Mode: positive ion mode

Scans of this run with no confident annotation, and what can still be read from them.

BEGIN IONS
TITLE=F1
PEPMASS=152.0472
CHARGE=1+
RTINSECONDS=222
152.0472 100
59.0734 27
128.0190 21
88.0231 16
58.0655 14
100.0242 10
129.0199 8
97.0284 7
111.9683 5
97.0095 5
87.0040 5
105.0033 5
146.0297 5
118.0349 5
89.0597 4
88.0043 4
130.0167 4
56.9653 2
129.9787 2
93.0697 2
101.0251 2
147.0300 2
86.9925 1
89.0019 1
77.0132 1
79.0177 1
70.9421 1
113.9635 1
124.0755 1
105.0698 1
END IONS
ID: Small ions: 97.0284 C5H5O2+, 89.0597 C4H9O2+, 58.0655 C3H8N+.

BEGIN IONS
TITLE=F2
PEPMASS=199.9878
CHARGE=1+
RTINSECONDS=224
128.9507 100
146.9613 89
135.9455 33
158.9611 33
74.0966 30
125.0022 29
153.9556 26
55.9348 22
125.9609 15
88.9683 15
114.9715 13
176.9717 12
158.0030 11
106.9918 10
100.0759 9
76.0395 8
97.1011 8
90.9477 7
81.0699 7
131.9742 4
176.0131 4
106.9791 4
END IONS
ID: Likely inorganic or metal-containing ion. Confidence 0.80.

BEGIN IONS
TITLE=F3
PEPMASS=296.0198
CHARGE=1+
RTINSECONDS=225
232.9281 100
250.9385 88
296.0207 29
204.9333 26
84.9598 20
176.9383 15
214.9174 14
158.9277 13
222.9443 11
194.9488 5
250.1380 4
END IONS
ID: Likely inorganic or metal-containing ion. Confidence 0.80.

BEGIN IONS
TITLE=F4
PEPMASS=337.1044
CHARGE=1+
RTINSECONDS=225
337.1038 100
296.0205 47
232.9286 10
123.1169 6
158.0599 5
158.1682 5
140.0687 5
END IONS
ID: Best ion formula, uncertain: C18H18NaO5+. A better scan would help confirm this.

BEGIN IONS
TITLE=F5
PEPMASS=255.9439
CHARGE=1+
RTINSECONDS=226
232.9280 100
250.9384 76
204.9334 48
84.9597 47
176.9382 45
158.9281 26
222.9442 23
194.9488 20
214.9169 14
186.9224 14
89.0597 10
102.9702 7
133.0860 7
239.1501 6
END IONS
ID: Likely inorganic or metal-containing ion. Confidence 0.80.

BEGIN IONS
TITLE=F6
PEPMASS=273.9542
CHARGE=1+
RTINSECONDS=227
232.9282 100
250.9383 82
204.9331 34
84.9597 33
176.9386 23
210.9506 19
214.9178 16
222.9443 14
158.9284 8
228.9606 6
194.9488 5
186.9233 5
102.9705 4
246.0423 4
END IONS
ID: Likely inorganic or metal-containing ion. Confidence 0.80.

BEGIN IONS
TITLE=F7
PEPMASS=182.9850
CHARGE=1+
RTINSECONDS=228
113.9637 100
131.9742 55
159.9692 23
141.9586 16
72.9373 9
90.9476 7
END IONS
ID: Likely inorganic or metal-containing ion. Confidence 0.80.

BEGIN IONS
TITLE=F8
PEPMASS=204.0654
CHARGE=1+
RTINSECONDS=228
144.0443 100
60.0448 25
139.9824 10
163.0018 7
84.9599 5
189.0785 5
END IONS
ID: Ion C11H10NO3+, likely [M+H]+ of C11H9NO3; structure open. Confidence 0.82.
Chance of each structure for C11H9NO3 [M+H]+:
- COC(=O)C(=O)c1c[nH]c2ccccc12 0.18
- other 0.82
Assigned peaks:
- 144.0443: C9H6NO+

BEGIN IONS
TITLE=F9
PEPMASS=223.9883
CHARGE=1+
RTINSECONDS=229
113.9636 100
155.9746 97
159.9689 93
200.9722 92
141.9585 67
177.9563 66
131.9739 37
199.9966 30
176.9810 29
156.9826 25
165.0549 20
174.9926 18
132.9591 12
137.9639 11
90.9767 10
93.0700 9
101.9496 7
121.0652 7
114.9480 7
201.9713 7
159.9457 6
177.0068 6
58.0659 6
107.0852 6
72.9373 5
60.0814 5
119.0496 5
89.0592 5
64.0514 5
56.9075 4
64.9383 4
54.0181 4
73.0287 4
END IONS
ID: Likely inorganic or metal-containing ion. Confidence 0.80.

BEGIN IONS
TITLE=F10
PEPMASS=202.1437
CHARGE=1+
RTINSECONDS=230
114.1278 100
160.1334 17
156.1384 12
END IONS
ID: [M+H]+ of C10H19NO3, probably N-Acetylaminooctanoic acid, CCCCCCC(NC(C)=O)C(=O)O. Class: Carboxylic acids and derivatives. Confidence 0.73.
Chance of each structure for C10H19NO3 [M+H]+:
- N-Acetylaminooctanoic acid, CCCCCCC(NC(C)=O)C(=O)O 0.73
- other 0.27
Assigned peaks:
- 114.1278: C7H16N+
- 156.1384: C9H18NO+
- 160.1334: C8H18NO2+

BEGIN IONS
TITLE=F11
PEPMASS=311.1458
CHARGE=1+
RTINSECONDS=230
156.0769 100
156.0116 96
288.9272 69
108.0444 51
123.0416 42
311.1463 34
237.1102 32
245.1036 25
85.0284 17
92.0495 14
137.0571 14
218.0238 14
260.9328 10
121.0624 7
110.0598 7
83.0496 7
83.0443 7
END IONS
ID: Best ion formula, uncertain: C14H24NaO6+. The call may need more than this one scan.

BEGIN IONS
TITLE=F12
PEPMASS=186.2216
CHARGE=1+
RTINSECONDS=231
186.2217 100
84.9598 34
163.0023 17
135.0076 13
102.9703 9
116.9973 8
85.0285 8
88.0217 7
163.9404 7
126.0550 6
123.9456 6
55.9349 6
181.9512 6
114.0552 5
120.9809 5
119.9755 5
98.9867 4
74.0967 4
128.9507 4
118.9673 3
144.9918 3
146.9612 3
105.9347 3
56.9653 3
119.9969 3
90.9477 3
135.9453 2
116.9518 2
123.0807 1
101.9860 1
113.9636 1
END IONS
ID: Best ion formula, uncertain: C12H28N+. The call may need more than this one scan.

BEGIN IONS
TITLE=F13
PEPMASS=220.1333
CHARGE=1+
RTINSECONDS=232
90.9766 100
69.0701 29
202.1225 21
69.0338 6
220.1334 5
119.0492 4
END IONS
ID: Ion C13H18NO2+, likely [M+H]+ of C13H17NO2; structure open. Much of the strong signal is not assigned to this ion.

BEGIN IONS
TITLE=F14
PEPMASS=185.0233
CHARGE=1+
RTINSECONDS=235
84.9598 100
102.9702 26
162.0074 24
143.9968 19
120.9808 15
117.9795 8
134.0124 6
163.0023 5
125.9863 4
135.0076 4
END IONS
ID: Reads as calcium adduct ion (CaC5H9N2O3+). Confidence 0.93.

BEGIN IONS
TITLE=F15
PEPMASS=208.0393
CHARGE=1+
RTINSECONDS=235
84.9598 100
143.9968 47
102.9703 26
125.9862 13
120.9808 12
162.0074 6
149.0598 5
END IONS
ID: Reads as calcium adduct ion (CaC7H10N3O2+). Confidence 0.80.

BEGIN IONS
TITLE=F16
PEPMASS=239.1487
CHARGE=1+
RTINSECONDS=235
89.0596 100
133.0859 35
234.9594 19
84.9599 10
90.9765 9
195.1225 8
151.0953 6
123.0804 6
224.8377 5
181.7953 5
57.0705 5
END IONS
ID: [M+H]+ of C10H22O6; probably pentaethylene glycol, OCCOCCOCCOCCOCCO or a near isomer. Class: Organooxygen compounds. Confidence 0.81.
Chance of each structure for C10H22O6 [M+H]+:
- pentaethylene glycol, OCCOCCOCCOCCOCCO 0.42
- other 0.58
Assigned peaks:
- 57.0705: C4H9+
- 89.0596: C4H9O2+
- 123.0804: C8H11O+
- 133.0859: C6H13O3+
- 195.1225: C8H19O5+
